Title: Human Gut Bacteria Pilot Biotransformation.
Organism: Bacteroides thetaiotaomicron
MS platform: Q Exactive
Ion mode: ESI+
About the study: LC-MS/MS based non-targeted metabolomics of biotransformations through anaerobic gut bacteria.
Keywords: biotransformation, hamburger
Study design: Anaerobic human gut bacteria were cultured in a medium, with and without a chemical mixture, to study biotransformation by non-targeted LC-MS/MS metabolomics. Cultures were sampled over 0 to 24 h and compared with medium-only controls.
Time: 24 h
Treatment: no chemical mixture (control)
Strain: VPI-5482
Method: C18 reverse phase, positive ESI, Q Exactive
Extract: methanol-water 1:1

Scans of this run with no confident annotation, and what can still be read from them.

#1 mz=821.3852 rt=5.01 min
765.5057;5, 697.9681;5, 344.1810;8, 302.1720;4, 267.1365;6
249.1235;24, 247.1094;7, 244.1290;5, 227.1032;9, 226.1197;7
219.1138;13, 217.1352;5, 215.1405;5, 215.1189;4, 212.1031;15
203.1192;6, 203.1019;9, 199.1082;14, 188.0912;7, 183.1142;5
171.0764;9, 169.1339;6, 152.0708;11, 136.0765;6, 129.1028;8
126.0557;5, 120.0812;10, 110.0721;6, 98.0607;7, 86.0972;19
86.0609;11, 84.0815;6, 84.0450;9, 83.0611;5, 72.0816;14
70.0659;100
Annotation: By mass alone: 171.0764 C7H11N2O3+, 169.1339 C9H17N2O+, 152.0708 C8H10NO2+, 136.0765 C8H10NO+, 129.1028 C6H13N2O+, 126.0557 C6H8NO2+, 120.0812 C8H10N+, 98.0607 C5H8NO+, 86.0972 C5H12N+, 86.0609 C4H8NO+, 84.0815 C5H10N+, 84.0450 C4H6NO+, 83.0611 C4H7N2+. Commonly read as 86.0972 (leucine or isoleucine immonium), though other structures fit.

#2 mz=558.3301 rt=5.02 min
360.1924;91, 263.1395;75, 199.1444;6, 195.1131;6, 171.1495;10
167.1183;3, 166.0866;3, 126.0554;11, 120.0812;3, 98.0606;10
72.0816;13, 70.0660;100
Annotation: Likely CC(C)C(N)C(=O)NC(C(=O)N1CCCC1C(=O)N1CCCC1C(=O)NC(Cc1ccccc1)C(=O)O)C(C)C or a close isomer (C29H43N5O6, [M+H]+). Likely class: Polypeptides.
Candidates for C29H43N5O6 [M+H]+, with the chance of each: CC(C)C(N)C(=O)NC(C(=O)N1CCCC1C(=O)N1CCCC1C(=O)NC(Cc1ccccc1)C(=O)O)C(C)C: 77% | not listed: 23%
Annotated peaks: 360.1924: C19H26N3O4+ (C10H18N2O2 lost) | 263.1395: C14H19N2O3+ | 199.1444: C10H19N2O2+ | 195.1131: C10H15N2O2+ | 171.1495: C9H19N2O+ | 126.0554: C6H8NO2+ | 98.0606: C5H8NO+ | 72.0816: C4H10N+ | 70.0660: C4H8N+

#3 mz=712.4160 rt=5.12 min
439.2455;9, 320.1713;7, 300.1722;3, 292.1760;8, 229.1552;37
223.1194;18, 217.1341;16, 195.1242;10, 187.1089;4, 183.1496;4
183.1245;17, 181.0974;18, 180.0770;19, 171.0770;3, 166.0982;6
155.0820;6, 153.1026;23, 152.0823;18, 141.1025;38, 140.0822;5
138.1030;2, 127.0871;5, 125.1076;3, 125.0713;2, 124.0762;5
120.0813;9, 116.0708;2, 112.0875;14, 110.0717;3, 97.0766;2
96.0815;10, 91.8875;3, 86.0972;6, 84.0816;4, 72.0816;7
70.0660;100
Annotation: By mass alone: 166.0982 C8H12N3O+, 155.0820 C7H11N2O2+, 153.1026 C8H13N2O+, 152.0823 C7H10N3O+, 141.1025 C7H13N2O+, 140.0822 C6H10N3O+, 127.0871 C6H11N2O+, 120.0813 C8H10N+, 112.0875 C5H10N3+, 96.0815 C6H10N+, 86.0972 C5H12N+.

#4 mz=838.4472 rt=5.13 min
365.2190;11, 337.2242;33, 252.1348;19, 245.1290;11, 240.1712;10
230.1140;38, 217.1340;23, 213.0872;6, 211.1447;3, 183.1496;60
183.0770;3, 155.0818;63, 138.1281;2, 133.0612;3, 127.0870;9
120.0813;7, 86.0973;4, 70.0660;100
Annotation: Tentatively CCC(C)C(NC(=O)C1CCCN1C(=O)CNC(=O)C1CCCN1C(=O)C(Cc1ccccc1)NC(=O)C1CCCN1)C(=O)N1CCCC1C(=O)NC(CC(N)=O)C(=O)O or a related isomer (C41H59N9O10, [M+H]+). Likely class: Peptidomimetics.
Candidates for C41H59N9O10 [M+H]+, with the chance of each: CCC(C)C(NC(=O)C1CCCN1C(=O)CNC(=O)C1CCCN1C(=O)C(Cc1ccccc1)NC(=O)C1CCCN1)C(=O)N1CCCC1C(=O)NC(CC(N)=O)C(=O)O: 42% | CC(C)CC(NC(=O)C1CCCN1C(=O)CNC(=O)C1CCCN1C(=O)C(Cc1ccccc1)NC(=O)C1CCCN1)C(=O)N1CCCC1C(=O)NC(CC(N)=O)C(=O)O (in silico): 3% | not listed: 55%
Annotated peaks: 252.1348: C12H18N3O3+ | 245.1290: C14H17N2O2+ | 240.1712: C12H22N3O2+ | 230.1140: C9H16N3O4+ | 217.1340: C13H17N2O+ | 213.0872: C9H13N2O4+ | 183.1496: C10H19N2O+ | 155.0818: C7H11N2O2+ | 127.0870: C6H11N2O+ | 120.0813: C8H10N+ | 86.0973: C5H12N+ | 70.0660: C4H8N+

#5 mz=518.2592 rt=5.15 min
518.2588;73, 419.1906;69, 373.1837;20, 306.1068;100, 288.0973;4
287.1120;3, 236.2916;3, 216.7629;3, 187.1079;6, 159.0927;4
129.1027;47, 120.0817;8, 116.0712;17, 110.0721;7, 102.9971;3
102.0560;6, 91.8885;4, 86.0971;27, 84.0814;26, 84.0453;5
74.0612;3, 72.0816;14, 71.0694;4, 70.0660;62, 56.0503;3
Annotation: Likely formula C23H37N5O7 ([M+Na]+, ion C23H37N5NaO7+). This scan alone may not settle the call.
Candidates for C23H37N5O7 [M+Na]+, with the chance of each: CCC(C)C(NC(=O)C1CCCN1C(=O)CNC(=O)C1CCC(=O)N1)C(=O)NC(C(=O)O)C(C)C (in silico): 11% | CC(C)CC(NC(=O)C1CCCN1C(=O)CNC(=O)C1CCC(=O)N1)C(=O)NC(C(=O)O)C(C)C (in silico): 5% | not listed: 84%
Annotated peaks: 518.2588: precursor | 419.1906: C18H28N4NaO6+ (C5H9NO lost) | 306.1068: C12H17N3NaO5+ | 187.1079: C8H15N2O3+ | 129.1027: C6H13N2O+ | 120.0817: C8H10N+ | 116.0712: C5H10NO2+ | 110.0721: C5H8N3+ | 102.0560: C4H8NO2+ | 86.0971: C5H12N+ | 84.0814: C5H10N+ | 84.0453: C4H6NO+ | 72.0816: C4H10N+ | 70.0660: C4H8N+

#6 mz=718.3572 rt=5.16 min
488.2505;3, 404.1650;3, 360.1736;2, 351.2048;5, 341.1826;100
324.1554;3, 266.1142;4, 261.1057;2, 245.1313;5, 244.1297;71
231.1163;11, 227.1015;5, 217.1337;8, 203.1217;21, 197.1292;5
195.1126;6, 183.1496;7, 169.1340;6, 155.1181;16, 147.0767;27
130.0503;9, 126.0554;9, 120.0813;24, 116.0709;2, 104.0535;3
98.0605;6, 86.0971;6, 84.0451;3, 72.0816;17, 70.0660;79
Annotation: Tentatively CSCCC(NC(=O)C(N)C(C)C)C(=O)NC(Cc1ccccc1)C(=O)N1CCCC1C(=O)N1CCCC1C(=O)NC(CCC(N)=O)C(=O)O or a related isomer (C34H51N7O8S, [M+H]+). Likely class: Polypeptides.
Candidates for C34H51N7O8S [M+H]+, with the chance of each: CSCCC(NC(=O)C(N)C(C)C)C(=O)NC(Cc1ccccc1)C(=O)N1CCCC1C(=O)N1CCCC1C(=O)NC(CCC(N)=O)C(=O)O: 58% | not listed: 42%
Annotated peaks: 341.1826: C15H25N4O5+ | 244.1297: C10H18N3O4+ | 231.1163: C10H19N2O2S+ | 217.1337: C13H17N2O+ | 203.1217: C9H19N2OS+ | 197.1292: C10H17N2O2+ | 195.1126: C10H15N2O2+ | 183.1496: C10H19N2O+ | 169.1340: C9H17N2O+ | 155.1181: C8H15N2O+ | 147.0767: C5H11N2O3+ | 130.0503: C5H8NO3+ | 126.0554: C6H8NO2+ | 120.0813: C8H10N+ | 98.0605: C5H8NO+ | 86.0971: C5H12N+ | 72.0816: C4H10N+ | 70.0660: C4H8N+

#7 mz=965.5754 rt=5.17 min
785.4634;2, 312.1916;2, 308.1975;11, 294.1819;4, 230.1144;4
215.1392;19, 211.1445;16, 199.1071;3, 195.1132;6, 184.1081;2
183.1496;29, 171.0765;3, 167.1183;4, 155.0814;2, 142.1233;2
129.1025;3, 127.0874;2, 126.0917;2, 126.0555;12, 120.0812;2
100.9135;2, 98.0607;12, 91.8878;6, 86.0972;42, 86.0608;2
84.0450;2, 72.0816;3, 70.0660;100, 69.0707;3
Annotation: By mass alone: 126.0555 C6H8NO2+, 98.0607 C5H8NO+, 86.0972 C5H12N+. Commonly read as 86.0972 (leucine or isoleucine immonium), though other structures fit.

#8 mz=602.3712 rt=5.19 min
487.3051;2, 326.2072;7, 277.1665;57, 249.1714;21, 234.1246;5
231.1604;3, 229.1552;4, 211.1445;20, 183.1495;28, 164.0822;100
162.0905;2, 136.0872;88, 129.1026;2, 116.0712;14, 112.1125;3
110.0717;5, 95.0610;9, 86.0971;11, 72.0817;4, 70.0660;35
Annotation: By mass alone: 136.0872 C7H10N3+, 116.0712 C5H10NO2+, 95.0610 C5H7N2+, 86.0971 C5H12N+. Ranked ion formulas (unconfirmed): C35H48N5O4+ 0.11.

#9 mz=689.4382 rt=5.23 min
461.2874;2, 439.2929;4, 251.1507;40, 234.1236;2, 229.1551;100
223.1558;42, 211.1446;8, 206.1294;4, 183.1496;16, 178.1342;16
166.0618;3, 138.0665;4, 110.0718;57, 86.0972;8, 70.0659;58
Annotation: Tentatively CC(C)CC(NC(=O)C1CCCN1C(=O)C(CC(C)C)NC(=O)C1CCCN1C(=O)C(CC(C)C)NC(=O)C(N)Cc1cnc[nH]1)C(=O)O or a related isomer (C34H56N8O7, [M+H]+).
Candidates for C34H56N8O7 [M+H]+, with the chance of each: CC(C)CC(NC(=O)C1CCCN1C(=O)C(CC(C)C)NC(=O)C1CCCN1C(=O)C(CC(C)C)NC(=O)C(N)Cc1cnc[nH]1)C(=O)O: 31% | CC(C)CC(N)C(=O)NC(Cc1cnc[nH]1)C(=O)NC(CC(C)C)C(=O)N1CCCC1C(=O)NC(CC(C)C)C(=O)N1CCCC1C(=O)O: 4% | not listed: 65%
Annotated peaks: 251.1507: C12H19N4O2+ | 229.1551: C11H21N2O3+ | 223.1558: C11H19N4O+ | 211.1446: C11H19N2O2+ | 206.1294: C11H16N3O+ | 183.1496: C10H19N2O+ | 178.1342: C10H16N3+ | 138.0665: C6H8N3O+ | 110.0718: C5H8N3+ | 86.0972: C5H12N+ | 70.0659: C4H8N+

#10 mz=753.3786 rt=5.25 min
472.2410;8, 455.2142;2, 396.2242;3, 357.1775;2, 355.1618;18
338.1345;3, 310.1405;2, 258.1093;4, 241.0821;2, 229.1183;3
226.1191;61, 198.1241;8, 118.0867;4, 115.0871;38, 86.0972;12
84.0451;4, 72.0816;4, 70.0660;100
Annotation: Likely formula C33H52N8O12 ([M+H]+, ion C33H53N8O12+). Likely class: Polypeptides.
Candidates for C33H52N8O12 [M+H]+, with the chance of each: CC(C)CC(NC(=O)CNC(=O)C1CCC(=O)N1)C(=O)N1CCCC1C(=O)NC(CCC(N)=O)C(=O)NC(CCC(=O)O)C(=O)NC(C(=O)O)C(C)C (in silico): 6% | CCC(C)C(NC(=O)CNC(=O)C1CCC(=O)N1)C(=O)N1CCCC1C(=O)NC(CCC(N)=O)C(=O)NC(CCC(=O)O)C(=O)NC(C(=O)O)C(C)C (in silico): 4% | not listed: 90%
Annotated peaks: 258.1093: C10H16N3O5+ | 226.1191: C10H16N3O3+ | 198.1241: C9H16N3O2+ | 118.0867: C5H12NO2+ | 115.0871: C5H11N2O+ | 86.0972: C5H12N+ | 72.0816: C4H10N+ | 70.0660: C4H8N+

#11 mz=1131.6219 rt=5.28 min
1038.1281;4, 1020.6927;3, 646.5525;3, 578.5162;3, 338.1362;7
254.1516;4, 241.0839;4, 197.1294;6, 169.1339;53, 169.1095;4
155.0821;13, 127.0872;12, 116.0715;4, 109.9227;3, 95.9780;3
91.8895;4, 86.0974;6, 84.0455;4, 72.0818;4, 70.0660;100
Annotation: Best ion formula, uncertain: C51H83N14O15+.
Annotated peaks: 197.1294: C10H17N2O2+ | 169.1339: C9H17N2O+ | 169.1095: C7H13N4O+ | 155.0821: C7H11N2O2+ | 127.0872: C6H11N2O+ | 86.0974: C5H12N+ | 84.0455: C4H6NO+ | 72.0818: C4H10N+ | 70.0660: C4H8N+

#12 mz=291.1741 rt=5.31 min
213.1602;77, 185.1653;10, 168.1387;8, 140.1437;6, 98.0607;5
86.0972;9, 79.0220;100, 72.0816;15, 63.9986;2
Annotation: Ranked ion formulas (unconfirmed): C13H27N2O3S+ 0.86. If right, neutral C13H26N2O3S, [M+H]+. If C13H27N2O3S+: peaks explained: 213.1602 C11H21N2O2+, 185.1653 C10H21N2O+, 168.1387 C10H18NO+, 140.1437 C9H18N+, 98.0607 C5H8NO+, 86.0972 C5H12N+, 79.0220 C2H7OS+, 72.0816 C4H10N+.

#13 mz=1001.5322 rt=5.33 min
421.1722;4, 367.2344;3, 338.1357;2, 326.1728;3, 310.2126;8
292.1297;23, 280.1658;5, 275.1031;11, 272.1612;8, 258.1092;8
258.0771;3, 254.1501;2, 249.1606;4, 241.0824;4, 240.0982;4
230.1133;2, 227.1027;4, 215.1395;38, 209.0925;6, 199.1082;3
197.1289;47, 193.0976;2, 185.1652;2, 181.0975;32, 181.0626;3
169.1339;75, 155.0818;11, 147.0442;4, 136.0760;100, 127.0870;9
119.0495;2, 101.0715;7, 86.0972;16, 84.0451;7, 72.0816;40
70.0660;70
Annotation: Likely CC(C)CC(NC(=O)C(NC(=O)C1CCCN1C(=O)C(CCC(=O)O)NC(=O)C(CCC(N)=O)NC(=O)C(N)Cc1ccc(O)cc1)C(C)C)C(=O)NCC(=O)N1CCCC1C(=O)NC(C(=O)O)C(C)C or a close isomer (C47H72N10O14, [M+H]+). Likely class: Carboxylic acids and derivatives.
Candidates for C47H72N10O14 [M+H]+, with the chance of each: CC(C)CC(NC(=O)C(NC(=O)C1CCCN1C(=O)C(CCC(=O)O)NC(=O)C(CCC(N)=O)NC(=O)C(N)Cc1ccc(O)cc1)C(C)C)C(=O)NCC(=O)N1CCCC1C(=O)NC(C(=O)O)C(C)C: 74% | not listed: 26%
Annotated peaks: 310.2126: C16H28N3O3+ | 292.1297: C14H18N3O4+ | 280.1658: C14H22N3O3+ | 275.1031: C14H15N2O4+ | 272.1612: C12H22N3O4+ | 258.1092: C10H16N3O5+ | 241.0824: C10H13N2O5+ | 215.1395: C10H19N2O3+ | 209.0925: C10H13N2O3+ | 197.1289: C10H17N2O2+ | 181.0975: C9H13N2O2+ | 169.1339: C9H17N2O+ | 155.0818: C7H11N2O2+ | 136.0760: C8H10NO+ | 127.0870: C6H11N2O+ | 101.0715: C4H9N2O+ | 86.0972: C5H12N+ | 84.0451: C4H6NO+ | 72.0816: C4H10N+ | 70.0660: C4H8N+

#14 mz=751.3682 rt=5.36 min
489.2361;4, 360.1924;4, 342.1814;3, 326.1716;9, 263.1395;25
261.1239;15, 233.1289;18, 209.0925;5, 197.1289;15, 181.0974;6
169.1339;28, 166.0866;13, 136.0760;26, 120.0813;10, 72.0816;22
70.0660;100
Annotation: Tentatively CC(C)C(NC(=O)C1CCCN1C(=O)C(N)Cc1ccc(O)cc1)C(=O)NC(CCC(=O)O)C(=O)N1CCCC1C(=O)NC(Cc1ccccc1)C(=O)O or a related isomer (C38H50N6O10, [M+H]+). Likely class: Carboxylic acids and derivatives.
Candidates for C38H50N6O10 [M+H]+, with the chance of each: CC(C)C(NC(=O)C1CCCN1C(=O)C(N)Cc1ccc(O)cc1)C(=O)NC(CCC(=O)O)C(=O)N1CCCC1C(=O)NC(Cc1ccccc1)C(=O)O: 63% | not listed: 37%
Annotated peaks: 326.1716: C15H24N3O5+ | 263.1395: C14H19N2O3+ | 261.1239: C14H17N2O3+ | 233.1289: C13H17N2O2+ | 209.0925: C10H13N2O3+ | 197.1289: C10H17N2O2+ | 181.0974: C9H13N2O2+ | 169.1339: C9H17N2O+ | 166.0866: C9H12NO2+ | 136.0760: C8H10NO+ | 120.0813: C8H10N+ | 72.0816: C4H10N+ | 70.0660: C4H8N+

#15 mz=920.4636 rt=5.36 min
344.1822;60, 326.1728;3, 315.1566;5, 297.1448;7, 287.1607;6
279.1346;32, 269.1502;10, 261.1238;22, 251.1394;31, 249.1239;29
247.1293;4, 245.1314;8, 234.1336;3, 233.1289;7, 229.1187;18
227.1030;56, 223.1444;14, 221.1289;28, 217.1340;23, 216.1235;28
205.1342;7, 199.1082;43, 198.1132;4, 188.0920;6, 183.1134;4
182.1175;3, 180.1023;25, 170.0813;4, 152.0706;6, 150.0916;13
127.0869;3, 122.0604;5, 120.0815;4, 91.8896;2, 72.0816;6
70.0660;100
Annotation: By mass alone: 152.0706 C8H10NO2+, 150.0916 C9H12NO+, 122.0604 C7H8NO+.

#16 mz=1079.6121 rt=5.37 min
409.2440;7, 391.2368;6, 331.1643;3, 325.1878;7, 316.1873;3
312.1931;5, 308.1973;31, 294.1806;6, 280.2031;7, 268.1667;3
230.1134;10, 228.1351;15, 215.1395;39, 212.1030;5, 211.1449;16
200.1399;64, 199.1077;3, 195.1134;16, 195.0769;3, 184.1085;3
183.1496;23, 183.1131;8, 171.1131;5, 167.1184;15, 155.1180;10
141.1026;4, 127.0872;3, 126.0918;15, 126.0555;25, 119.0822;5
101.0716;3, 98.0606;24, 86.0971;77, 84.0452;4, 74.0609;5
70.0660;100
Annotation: Tentatively CCC(C)C(NC(=O)C(N)CC(N)=O)C(=O)N1CCCC1C(=O)N1CCCC1C(=O)NC(CC(C)C)C(=O)NC(C(=O)NC(CCC(N)=O)C(=O)NC(C(=O)N1CCCC1C(=O)NC(C(=O)O)C(C)C)C(C)O)C(C)O or a related isomer (C49H82N12O15, [M+H]+).
Candidates for C49H82N12O15 [M+H]+, with the chance of each: CCC(C)C(NC(=O)C(N)CC(N)=O)C(=O)N1CCCC1C(=O)N1CCCC1C(=O)NC(CC(C)C)C(=O)NC(C(=O)NC(CCC(N)=O)C(=O)NC(C(=O)N1CCCC1C(=O)NC(C(=O)O)C(C)C)C(C)O)C(C)O: 25% | not listed: 75%
Annotated peaks: 391.2368: C21H27N8+ | 308.1973: C16H26N3O3+ | 280.2031: C15H26N3O2+ | 230.1134: C9H16N3O4+ | 228.1351: C10H18N3O3+ | 215.1395: C10H19N2O3+ | 212.1030: C9H14N3O3+ | 211.1449: C11H19N2O2+ | 200.1399: C9H18N3O2+ | 195.1134: C10H15N2O2+ | 183.1496: C10H19N2O+ | 183.1131: C9H15N2O2+ | 171.1131: C8H15N2O2+ | 167.1184: C9H15N2O+ | 155.1180: C8H15N2O+ | 141.1026: C7H13N2O+ | 126.0918: C7H12NO+ | 126.0555: C6H8NO2+ | 119.0822: C4H11N2O2+ | 98.0606: C5H8NO+ | 86.0971: C5H12N+ | 84.0452: C4H6NO+ | 74.0609: C3H8NO+ | 70.0660: C4H8N+
